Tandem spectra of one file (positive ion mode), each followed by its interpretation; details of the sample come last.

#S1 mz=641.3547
strong (>30%): 125.0978 [C8H13O+] 227.1290 [C12H19O4+] 397.2241 [C21H33O7+] 415.2339 [C21H35O8+] 453.2510 [C24H37O8+] 454.2547 623.3452 [C33H51O11+ (H2O lost)]
medium (5-30%): 81.0701 [C6H9+] 97.1012 [C7H13+] 107.0852 [C8H11+] 109.1022 [C8H13+] 163.1134 [C11H15O+] 165.0947 171.1028 [C9H15O3+] 209.1171 [C12H17O3+] 228.1325 398.2239 416.2358
C33H53O12+; most likely C33H52O12 as [M+H]+. No structure assigned. A better scan would help confirm this. Estimated probability 0.73. Observed at 294 s.

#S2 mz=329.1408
strong (>30%): 105.0332 [C7H5O+] 119.0505 [C8H7O+] 149.0600 [C9H9O2+] 163.0765 [C10H11O2+]
medium (5-30%): 77.0065 79.0554 [C6H7+] 95.0886 109.1019 [C8H13+] 126.0191 151.1090 156.1434 164.0795 199.1386 231.8762 249.1787 251.2695 274.9771 306.0258
C19H21O5+; most likely C19H20O5 as [M+H]+. No structure assigned. Estimated probability 0.77. Observed at 306 s.

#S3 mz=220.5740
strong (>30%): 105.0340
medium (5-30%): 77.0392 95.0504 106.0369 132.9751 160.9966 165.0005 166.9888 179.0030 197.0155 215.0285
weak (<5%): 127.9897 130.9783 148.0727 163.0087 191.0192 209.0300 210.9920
No confident formula. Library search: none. Observed at 326 s.

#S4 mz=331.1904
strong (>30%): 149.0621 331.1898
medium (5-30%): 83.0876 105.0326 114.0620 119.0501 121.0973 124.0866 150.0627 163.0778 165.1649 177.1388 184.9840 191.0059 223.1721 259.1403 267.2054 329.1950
Best ion formula, uncertain: C18H28NaO4+. A better scan would help confirm this. Much of the strong signal is not assigned to this ion. Observed at 308 s.

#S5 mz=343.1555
strong (>30%): 105.0342 [C7H5O+] 163.0767 [C10H11O2+]
medium (5-30%): 164.0807
weak (<5%): 77.0395 95.0496 106.0383 165.0818
Likely Di(propylene glycol) dibenzoate, CC(COCC(C)OC(=O)c1ccccc1)OC(=O)c1ccccc1 or a close isomer (C20H22O5, [M+H]+). Class: Benzene and substituted derivatives. Estimated probability 0.84. Observed at 318 s.
Structure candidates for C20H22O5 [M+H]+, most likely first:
0.31 Di(propylene glycol) dibenzoate, CC(COCC(C)OC(=O)c1ccccc1)OC(=O)c1ccccc1
0.11 2-(2-benzoyloxypropoxy)propyl benzoate, CC(COC(=O)c1ccccc1)OCC(C)OC(=O)c1ccccc1
0.10 3-(3-benzoyloxypropoxy)propyl benzoate, O=C(OCCCOCCCOC(=O)c1ccccc1)c1ccccc1
0.09 2-(1-benzoyloxypropan-2-yloxy)propyl benzoate, CC(COC(=O)c1ccccc1)OC(C)COC(=O)c1ccccc1
0.39 something else

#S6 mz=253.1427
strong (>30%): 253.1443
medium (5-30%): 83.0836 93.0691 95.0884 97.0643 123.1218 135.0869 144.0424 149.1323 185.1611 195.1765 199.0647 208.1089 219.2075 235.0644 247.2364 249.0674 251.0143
Best ion formula, uncertain: C12H22NaO4+. A better scan would help confirm this. Observed at 301 s.

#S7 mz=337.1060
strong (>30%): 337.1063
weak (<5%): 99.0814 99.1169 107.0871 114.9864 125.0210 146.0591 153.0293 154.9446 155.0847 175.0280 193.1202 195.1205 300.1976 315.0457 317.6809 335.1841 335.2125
The ion is C18H18NaO5+. This ion alone may not settle the call. Observed at 315 s.

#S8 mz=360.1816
strong (>30%): 105.0342 [C7H5O+] 163.0761 [C10H11O2+]
medium (5-30%): 164.0804
weak (<5%): 81.0696 90.0542 91.0539 93.0641 106.0384 134.0911 165.0841 204.0886 230.9763 237.1799 295.7520 313.6609 316.1136 325.1308 342.3125
Likely Di(propylene glycol) dibenzoate, CC(COCC(C)OC(=O)c1ccccc1)OC(=O)c1ccccc1 or a close isomer (C20H22O5, [M+NH4]+). Estimated probability 0.82. Observed at 321 s.
Structure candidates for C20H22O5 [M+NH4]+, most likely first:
0.31 Di(propylene glycol) dibenzoate, CC(COCC(C)OC(=O)c1ccccc1)OC(=O)c1ccccc1
0.14 2-(2-benzoyloxypropoxy)propyl benzoate, CC(COC(=O)c1ccccc1)OCC(C)OC(=O)c1ccccc1
0.06 2-(1-benzoyloxypropan-2-yloxy)propyl benzoate, CC(COC(=O)c1ccccc1)OC(C)COC(=O)c1ccccc1
0.04 3-(3-benzoyloxypropoxy)propyl benzoate, O=C(OCCCOCCCOC(=O)c1ccccc1)c1ccccc1
0.45 something else

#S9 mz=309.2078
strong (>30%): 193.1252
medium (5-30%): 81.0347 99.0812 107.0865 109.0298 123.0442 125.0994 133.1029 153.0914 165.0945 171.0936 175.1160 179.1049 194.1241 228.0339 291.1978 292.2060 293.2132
The ion is C18H29O4+. Much of the strong signal is not assigned to this ion. Observed at 308 s.

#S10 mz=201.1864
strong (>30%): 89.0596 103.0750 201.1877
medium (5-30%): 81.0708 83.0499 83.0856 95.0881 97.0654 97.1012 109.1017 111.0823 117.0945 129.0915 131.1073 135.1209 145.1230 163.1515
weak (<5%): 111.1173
Precursor loses C4H8 to 145.1230. Tentative formulas, best first: C12H25O2+ (score 0.87, explains 68%). Top candidate: [M+H]+ of C12H24O2. If C12H25O2+: fragment formulas: 145.1230 C8H17O2+, 131.1073 C7H15O2+, 129.0915 C7H13O2+, 111.1173 C8H15+, 109.1017 C8H13+, 103.0750 C5H11O2+, 97.1012 C7H13+, 97.0654 C6H9O+, 83.0856 C6H11+, 83.0499 C5H7O+, 81.0708 C6H9+. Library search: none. Observed at 340 s.

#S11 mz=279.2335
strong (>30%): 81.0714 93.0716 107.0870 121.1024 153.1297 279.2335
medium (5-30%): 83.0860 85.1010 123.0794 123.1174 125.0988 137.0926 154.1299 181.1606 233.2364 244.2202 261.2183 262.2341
The ion is C18H31O2+. Much of the strong signal is not assigned to this ion. Observed at 350 s.

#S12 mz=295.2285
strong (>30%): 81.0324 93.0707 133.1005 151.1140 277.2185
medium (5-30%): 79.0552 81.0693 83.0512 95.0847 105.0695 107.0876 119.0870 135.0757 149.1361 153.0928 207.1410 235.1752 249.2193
The ion is C18H31O3+. A better scan would help confirm this. Observed at 335 s.

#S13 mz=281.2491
strong (>30%): 81.0706 [C6H9+] 83.0856 [C6H11+] 95.0861 [C7H11+] 97.1022 [C7H13+] 109.1025 [C8H13+] 111.1177 [C8H15+] 121.1011 [C9H13+] 133.1020 [C10H13+] 147.1190 245.2286 [C18H29+ (2 H2O lost)] 263.2397 [C18H31O+ (H2O lost)]
medium (5-30%): 119.0851 [C9H11+] 137.0968 [C9H13O+] 149.1337 [C11H17+] 151.1131 [C10H15O+] 161.1353 207.1777 246.2321
C18H33O2+; most likely C18H32O2 as [M+H]+. No structure assigned. Class: Fatty Acyls. Estimated probability 0.81. Observed at 331 s.

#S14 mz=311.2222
strong (>30%): 293.2120 [C18H29O3+ (H2O lost)]
medium (5-30%): 81.0720 95.0485 99.0800 [C6H11O+] 101.0996 105.0336 [C7H5O+] 107.0877 109.0658 [C7H9O+] 123.0846 131.0834 192.1357 211.1378 275.2010 [C18H27O2+ (2 H2O lost)] 291.2169 294.2162 295.2155
weak (<5%): 83.0863 [C6H11+] 119.0873
C18H31O4+; most likely C18H30O4 as [M+H]+. No structure assigned. Estimated probability 0.75. Observed at 301 s.

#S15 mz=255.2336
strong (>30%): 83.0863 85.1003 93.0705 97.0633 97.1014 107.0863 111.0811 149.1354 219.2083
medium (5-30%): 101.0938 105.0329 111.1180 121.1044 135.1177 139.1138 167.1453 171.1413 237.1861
The ion is C16H31O2+. Much of the strong signal is not assigned to this ion. Observed at 310 s.

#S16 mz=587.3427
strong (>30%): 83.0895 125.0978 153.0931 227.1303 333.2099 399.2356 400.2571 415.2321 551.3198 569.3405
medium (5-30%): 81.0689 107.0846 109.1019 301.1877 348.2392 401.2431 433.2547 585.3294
Best ion formula, uncertain: C30H51O11+. A better scan would help confirm this. Observed at 297 s.

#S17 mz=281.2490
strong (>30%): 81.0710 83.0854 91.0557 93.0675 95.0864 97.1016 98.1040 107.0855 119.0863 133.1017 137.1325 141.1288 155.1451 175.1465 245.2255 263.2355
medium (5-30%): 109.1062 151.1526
Probably FA 18:2, C18H32O2, as [M+H]+. Observed at 295 s.

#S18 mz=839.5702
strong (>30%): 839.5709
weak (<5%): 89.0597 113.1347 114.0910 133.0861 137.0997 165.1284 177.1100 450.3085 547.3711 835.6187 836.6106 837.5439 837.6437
Best ion formula, uncertain: C41H84NaO15+. This ion alone may not settle the call. Observed at 352 s.

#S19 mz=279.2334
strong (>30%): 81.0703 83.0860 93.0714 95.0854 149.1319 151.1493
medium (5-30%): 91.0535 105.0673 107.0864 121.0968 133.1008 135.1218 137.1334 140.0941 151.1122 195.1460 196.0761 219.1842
The ion is C18H31O2+. Observed at 322 s.

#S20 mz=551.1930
strong (>30%): 149.0610 [C9H9O2+]
medium (5-30%): 105.0329 150.0642 193.0865 [C11H13O3+]
weak (<5%): 77.0397 106.0382 115.9618 121.0641 133.0850 144.0799 151.0800 163.0813 201.1517 368.1965 385.1367 536.9813 548.3810 549.3640
Best ion formula, uncertain: C30H31O10+. A better scan would help confirm this. Estimated probability 0.82. Observed at 325 s.

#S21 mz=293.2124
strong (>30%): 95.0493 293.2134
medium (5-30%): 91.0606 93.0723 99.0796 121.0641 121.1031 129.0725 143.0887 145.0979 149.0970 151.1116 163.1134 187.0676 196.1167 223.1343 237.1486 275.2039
The ion is C18H29O3+. Observed at 296 s.

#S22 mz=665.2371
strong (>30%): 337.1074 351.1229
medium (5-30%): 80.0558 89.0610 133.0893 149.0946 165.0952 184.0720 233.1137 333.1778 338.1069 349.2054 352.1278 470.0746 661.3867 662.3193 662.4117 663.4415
Fragments with one fitting formula: 89.0610 C4H9O2+. No confident formula. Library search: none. Observed at 304 s.

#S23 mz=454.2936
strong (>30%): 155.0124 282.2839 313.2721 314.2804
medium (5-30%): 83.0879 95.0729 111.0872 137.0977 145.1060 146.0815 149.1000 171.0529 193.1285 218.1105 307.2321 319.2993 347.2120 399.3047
The ion is C21H45NO7P+. A better scan would help confirm this. Observed at 310 s.

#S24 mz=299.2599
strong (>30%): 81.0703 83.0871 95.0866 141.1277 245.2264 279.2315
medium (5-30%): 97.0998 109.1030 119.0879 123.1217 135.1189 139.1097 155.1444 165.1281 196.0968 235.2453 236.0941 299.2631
The ion is C18H35O3+. Observed at 294 s.

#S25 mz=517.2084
strong (>30%): 149.0607 [C9H9O2+]
medium (5-30%): 105.0332 [C7H5O+] 150.0653 193.0871 [C11H13O3+]
weak (<5%): 77.0400 106.0365 113.0586 121.1030 151.0648 162.9484 194.0862 311.2237 351.1478 357.6721 451.4876 498.3341 499.3283 515.2986
Best ion formula, uncertain: C27H33O10+. Class: Benzene and substituted derivatives. Estimated probability 0.90. Observed at 310 s.
Structure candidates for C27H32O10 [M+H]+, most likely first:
0.15 O=C(CCCC(=O)OCCOCCOC(=O)c1ccccc1)OCCOCCOC(=O)c1ccccc1 (in silico)
0.03 CC(C)(C(=O)OCCOCCOC(=O)c1ccccc1)C(=O)OCCOCCOC(=O)c1ccccc1 (in silico)
0.82 something else

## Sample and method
Sample origin: Homo sapiens
Mass spectrometer: maXis
Run details: material: stool; extract: ethanol extraction; recent antibiotic use: <1 month; clinical group: rotavirus vaccine responder
Project: CMI - UVA Fecal Metabolomics 10.11.2018
Tags: CMI, GNPS, Fecal, Metabolomics
MassIVE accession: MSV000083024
